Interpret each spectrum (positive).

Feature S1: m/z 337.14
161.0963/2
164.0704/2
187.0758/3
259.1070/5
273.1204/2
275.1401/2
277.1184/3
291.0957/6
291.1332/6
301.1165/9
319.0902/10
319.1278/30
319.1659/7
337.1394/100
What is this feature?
Unassigned. Eluted at 129 s.

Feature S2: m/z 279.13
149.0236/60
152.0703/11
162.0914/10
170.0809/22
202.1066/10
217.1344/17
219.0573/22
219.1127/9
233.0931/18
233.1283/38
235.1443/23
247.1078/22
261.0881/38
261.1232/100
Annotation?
Unassigned. Eluted at 131 s.

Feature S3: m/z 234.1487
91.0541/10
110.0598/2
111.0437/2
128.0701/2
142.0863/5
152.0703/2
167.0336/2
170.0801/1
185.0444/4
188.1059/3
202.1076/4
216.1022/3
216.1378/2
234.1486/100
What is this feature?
Fragments with one fitting formula: 142.0863 C7H12NO2+, 91.0541 C7H7+. Often a marker: 91.0541 (benzyl or tropylium); isomers are possible. Eluted at 130 s.

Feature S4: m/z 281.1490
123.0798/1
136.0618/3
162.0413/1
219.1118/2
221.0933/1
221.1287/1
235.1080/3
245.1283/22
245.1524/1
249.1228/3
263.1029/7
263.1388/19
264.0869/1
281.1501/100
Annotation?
Fragments with one fitting formula: 136.0618 C5H6N5+. Eluted at 122 s.

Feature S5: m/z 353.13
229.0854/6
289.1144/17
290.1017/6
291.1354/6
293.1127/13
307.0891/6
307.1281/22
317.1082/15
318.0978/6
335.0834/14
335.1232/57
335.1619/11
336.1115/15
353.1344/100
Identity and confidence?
Probably not a sample metabolite as such: calcium adduct ion, CaC11H27N3O5S+. Eluted at 124 s.

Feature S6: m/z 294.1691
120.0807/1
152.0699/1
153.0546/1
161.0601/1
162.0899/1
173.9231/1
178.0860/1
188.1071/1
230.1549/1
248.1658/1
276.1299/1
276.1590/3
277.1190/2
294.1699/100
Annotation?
Fragments with one fitting formula: 153.0546 C8H9O3+, 120.0807 C8H10N+. Often a marker: 120.0807 (phenylalanine immonium); isomers are possible. Eluted at 121 s.

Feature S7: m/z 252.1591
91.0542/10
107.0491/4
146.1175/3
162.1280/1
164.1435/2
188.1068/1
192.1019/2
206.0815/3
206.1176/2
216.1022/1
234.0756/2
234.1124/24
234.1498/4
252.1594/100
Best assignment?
Fragments with one fitting formula: 164.1435 C11H18N+, 146.1175 C7H16NO2+, 107.0491 C7H7O+, 91.0542 C7H7+. Often a marker: 91.0542 (benzyl or tropylium); isomers are possible. Eluted at 127 s.

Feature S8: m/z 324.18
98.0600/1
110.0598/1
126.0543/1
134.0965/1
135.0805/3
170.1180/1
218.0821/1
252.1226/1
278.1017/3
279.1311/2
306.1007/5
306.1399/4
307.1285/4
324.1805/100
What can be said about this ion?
Fragments with one fitting formula: 170.1180 C9H16NO2+, 135.0805 C9H11O+, 134.0965 C9H12N+, 98.0600 C5H8NO+. Eluted at 130 s.

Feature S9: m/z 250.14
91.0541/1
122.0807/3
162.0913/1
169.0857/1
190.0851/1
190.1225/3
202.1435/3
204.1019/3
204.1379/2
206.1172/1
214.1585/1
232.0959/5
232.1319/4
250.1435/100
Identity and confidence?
Fragments with one fitting formula: 122.0807 C4H12NO3+. Eluted at 131 s.

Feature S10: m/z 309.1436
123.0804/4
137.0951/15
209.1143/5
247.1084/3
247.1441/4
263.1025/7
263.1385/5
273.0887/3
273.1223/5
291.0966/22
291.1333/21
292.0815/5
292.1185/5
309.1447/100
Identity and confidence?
Fragments with one fitting formula: 123.0804 C8H11O+. Eluted at 121 s.

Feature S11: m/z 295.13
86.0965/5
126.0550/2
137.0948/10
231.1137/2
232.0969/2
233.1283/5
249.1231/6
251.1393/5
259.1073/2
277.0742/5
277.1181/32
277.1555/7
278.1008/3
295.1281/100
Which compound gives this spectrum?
Fragments with one fitting formula: 126.0550 C6H8NO2+, 86.0965 C5H12N+. Often a marker: 86.0965 (leucine or isoleucine immonium); isomers are possible. Eluted at 131 s.

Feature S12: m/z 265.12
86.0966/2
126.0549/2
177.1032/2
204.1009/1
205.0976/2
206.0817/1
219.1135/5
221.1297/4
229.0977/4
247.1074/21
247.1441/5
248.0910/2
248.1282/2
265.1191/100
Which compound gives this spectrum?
Fragments with one fitting formula: 86.0966 C5H12N+. Eluted at 121 s.

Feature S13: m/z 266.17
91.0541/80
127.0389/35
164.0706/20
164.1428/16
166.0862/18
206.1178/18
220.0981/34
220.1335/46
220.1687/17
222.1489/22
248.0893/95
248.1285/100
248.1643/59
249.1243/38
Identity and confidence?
Fragments with one fitting formula: 91.0541 C7H7+. Often a marker: 91.0541 (benzyl or tropylium); isomers are possible. Eluted at 131 s.

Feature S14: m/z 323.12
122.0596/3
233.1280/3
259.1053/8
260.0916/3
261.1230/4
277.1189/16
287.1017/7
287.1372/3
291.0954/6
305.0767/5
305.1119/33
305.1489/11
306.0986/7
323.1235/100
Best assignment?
Unknown. Eluted at 125 s.

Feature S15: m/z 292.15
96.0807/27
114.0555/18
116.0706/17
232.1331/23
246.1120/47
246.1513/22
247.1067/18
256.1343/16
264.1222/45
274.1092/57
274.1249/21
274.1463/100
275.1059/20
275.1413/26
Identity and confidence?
Fragments with one fitting formula: 116.0706 C5H10NO2+, 114.0555 C5H8NO2+, 96.0807 C6H10N+. Eluted at 127 s.

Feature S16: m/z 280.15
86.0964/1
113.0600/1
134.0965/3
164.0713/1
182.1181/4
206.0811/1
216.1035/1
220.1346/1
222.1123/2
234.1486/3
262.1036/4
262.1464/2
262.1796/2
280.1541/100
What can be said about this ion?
Fragments with one fitting formula: 113.0600 C6H9O2+, 86.0964 C5H12N+. Often a marker: 86.0964 (leucine or isoleucine immonium); isomers are possible. Eluted at 126 s.

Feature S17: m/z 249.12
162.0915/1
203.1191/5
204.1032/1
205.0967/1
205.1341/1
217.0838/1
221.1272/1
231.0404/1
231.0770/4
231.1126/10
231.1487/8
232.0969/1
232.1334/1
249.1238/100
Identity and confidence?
Unknown. Eluted at 126 s.

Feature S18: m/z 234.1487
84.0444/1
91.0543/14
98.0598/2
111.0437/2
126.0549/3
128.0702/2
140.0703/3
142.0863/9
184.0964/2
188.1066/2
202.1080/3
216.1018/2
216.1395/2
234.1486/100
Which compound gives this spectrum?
Fragments with one fitting formula: 142.0863 C7H12NO2+, 91.0543 C7H7+, 84.0444 C4H6NO+. Often a marker: 91.0543 (benzyl or tropylium); isomers are possible. Eluted at 124 s.

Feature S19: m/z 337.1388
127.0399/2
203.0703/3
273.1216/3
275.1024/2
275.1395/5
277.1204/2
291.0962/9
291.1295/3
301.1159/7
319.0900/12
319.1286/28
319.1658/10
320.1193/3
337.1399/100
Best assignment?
Unknown. Eluted at 123 s.

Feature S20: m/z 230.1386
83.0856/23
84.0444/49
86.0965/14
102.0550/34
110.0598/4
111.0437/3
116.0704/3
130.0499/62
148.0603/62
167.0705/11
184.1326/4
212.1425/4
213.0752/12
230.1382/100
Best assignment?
Fragments with one fitting formula: 130.0499 C5H8NO3+, 102.0550 C4H8NO2+, 86.0965 C5H12N+, 84.0444 C4H6NO+, 83.0856 C6H11+. Often a marker: 86.0965 (leucine or isoleucine immonium), 84.0444 (glutamate or glutamine fragment); isomers are possible. Eluted at 128 s.

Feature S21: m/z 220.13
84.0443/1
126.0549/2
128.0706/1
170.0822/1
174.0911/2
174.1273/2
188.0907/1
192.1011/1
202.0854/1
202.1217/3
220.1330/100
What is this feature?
Fragments with one fitting formula: 128.0706 C6H10NO2+, 126.0549 C6H8NO2+, 84.0443 C4H6NO+. Often a marker: 84.0443 (glutamate or glutamine fragment); isomers are possible. Eluted at 125 s.

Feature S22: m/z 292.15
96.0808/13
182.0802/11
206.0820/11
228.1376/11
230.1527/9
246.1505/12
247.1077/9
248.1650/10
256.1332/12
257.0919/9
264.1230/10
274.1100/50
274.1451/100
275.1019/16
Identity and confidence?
Fragments with one fitting formula: 96.0808 C6H10N+. Eluted at 121 s.

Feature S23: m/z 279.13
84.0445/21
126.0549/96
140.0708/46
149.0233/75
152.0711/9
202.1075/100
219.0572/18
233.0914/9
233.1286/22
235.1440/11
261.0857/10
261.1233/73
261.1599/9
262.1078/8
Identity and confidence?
Fragments with one fitting formula: 152.0711 C8H10NO2+, 140.0708 C7H10NO2+, 126.0549 C6H8NO2+, 84.0445 C4H6NO+. Often a marker: 84.0445 (glutamate or glutamine fragment); isomers are possible. Eluted at 120 s.

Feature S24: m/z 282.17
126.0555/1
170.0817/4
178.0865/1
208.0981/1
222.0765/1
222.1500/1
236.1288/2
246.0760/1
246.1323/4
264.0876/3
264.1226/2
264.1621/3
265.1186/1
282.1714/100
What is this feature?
Fragments with one fitting formula: 170.0817 C8H12NO3+, 126.0555 C6H8NO2+. Eluted at 125 s.

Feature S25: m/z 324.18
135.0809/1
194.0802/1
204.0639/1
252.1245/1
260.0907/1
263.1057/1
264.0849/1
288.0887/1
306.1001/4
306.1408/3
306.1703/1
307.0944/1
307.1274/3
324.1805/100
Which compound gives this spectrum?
Fragments with one fitting formula: 135.0809 C9H11O+. Eluted at 122 s.

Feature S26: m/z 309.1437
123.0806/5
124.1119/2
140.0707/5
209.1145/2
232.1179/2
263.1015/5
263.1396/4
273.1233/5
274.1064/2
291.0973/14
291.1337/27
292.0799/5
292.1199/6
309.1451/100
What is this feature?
Fragments with one fitting formula: 140.0707 C7H10NO2+, 124.1119 C8H14N+, 123.0806 C8H11O+. Eluted at 128 s.

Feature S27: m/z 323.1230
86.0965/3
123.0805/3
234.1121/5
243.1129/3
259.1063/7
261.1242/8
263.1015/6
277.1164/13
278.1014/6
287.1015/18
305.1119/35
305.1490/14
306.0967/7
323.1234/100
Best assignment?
Fragments with one fitting formula: 123.0805 C8H11O+, 86.0965 C5H12N+. Eluted at 130 s.

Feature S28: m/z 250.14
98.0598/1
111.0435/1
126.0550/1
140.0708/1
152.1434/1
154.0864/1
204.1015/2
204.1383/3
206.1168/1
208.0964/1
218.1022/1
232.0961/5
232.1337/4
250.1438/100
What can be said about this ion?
Fragments with one fitting formula: 154.0864 C8H12NO2+, 152.1434 C10H18N+, 140.0708 C7H10NO2+, 126.0550 C6H8NO2+. Eluted at 123 s.

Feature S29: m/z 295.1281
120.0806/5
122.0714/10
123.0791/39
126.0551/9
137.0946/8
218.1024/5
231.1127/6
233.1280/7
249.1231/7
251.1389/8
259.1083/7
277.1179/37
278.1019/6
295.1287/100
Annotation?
Fragments with one fitting formula: 126.0551 C6H8NO2+, 120.0806 C8H10N+. Eluted at 122 s.

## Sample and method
Source given for the study: environmental samples
Mass spectrometer: Q Exactive
Preparation in this study: Dissolved organic matter extracted by solid phase extraction (PPL); untargeted LC-MS/MS on a Q Exactive.
Material: coral reef dissolved organic matter (PPL extract)
Extract: solid phase extraction PPL
Setting: coral reef incubation experiment
Data set: Coral reef DOM - REACTOME Hawaii 2017
MassIVE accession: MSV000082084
